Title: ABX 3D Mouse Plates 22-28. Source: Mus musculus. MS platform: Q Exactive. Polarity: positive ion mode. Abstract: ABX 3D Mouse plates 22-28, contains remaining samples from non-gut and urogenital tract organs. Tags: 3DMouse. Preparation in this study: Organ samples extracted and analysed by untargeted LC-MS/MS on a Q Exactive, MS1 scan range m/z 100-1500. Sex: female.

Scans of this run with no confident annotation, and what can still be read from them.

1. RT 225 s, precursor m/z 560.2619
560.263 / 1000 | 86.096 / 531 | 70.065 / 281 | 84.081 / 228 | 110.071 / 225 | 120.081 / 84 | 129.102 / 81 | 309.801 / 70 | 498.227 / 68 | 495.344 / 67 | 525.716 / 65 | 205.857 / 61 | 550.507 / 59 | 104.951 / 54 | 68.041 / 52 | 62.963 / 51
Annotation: Low-mass fragments fit 120.081 C8H10N+, 110.071 C5H8N3+, 86.096 C5H12N+, 84.081 C5H10N+, 70.065 C4H8N+.

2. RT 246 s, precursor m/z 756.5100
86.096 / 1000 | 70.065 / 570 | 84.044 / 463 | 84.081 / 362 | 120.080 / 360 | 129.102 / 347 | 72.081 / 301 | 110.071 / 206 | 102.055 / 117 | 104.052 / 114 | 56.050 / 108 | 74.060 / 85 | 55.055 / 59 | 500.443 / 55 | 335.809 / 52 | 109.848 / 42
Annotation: Candidate ion formulas, none certain: C41H71N3NaO8+ (90% of fragment height). Low-mass fragments fit 120.080 C8H10N+, 86.096 C5H12N+, 84.081 C5H10N+, 84.044 C4H6NO+, 70.065 C4H8N+.

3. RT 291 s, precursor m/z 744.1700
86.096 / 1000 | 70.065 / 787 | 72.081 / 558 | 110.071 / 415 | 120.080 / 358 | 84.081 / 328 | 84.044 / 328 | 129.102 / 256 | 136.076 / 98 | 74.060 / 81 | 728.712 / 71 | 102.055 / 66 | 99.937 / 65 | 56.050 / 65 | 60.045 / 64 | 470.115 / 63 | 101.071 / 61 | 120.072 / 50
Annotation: Low-mass fragments fit 120.080 C8H10N+, 110.071 C5H8N3+, 86.096 C5H12N+, 72.081 C4H10N+, 70.065 C4H8N+.

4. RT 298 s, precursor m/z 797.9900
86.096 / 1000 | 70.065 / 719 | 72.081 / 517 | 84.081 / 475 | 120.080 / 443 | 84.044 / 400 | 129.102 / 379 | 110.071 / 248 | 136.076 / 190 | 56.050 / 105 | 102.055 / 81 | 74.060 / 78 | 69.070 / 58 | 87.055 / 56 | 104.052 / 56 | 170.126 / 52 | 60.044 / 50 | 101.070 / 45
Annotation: Low-mass fragments fit 120.080 C8H10N+, 86.096 C5H12N+, 84.081 C5H10N+, 72.081 C4H10N+, 70.065 C4H8N+.

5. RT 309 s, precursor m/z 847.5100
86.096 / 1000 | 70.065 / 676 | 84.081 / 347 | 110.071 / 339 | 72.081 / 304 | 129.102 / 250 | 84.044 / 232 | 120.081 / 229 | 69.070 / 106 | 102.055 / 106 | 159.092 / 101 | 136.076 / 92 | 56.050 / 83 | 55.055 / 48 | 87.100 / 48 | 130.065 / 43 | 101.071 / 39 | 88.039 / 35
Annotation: Low-mass fragments fit 110.071 C5H8N3+, 86.096 C5H12N+, 84.081 C5H10N+, 72.081 C4H10N+, 70.065 C4H8N+.

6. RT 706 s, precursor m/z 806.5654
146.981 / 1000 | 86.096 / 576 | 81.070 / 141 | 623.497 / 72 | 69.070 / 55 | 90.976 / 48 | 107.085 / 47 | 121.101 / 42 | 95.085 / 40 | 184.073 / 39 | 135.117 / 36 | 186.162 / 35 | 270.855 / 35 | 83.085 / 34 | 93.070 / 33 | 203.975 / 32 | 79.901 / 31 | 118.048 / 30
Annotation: Main product ions: 146.981 C2H5NaO4P+, 86.096 C5H12N+, 81.070 C6H9+, 69.070 C5H9+. C44H82NNaO8P+; most likely C44H82NO8P as [M+Na]+. No structure assigned. Likely class: Glycerophospholipids.
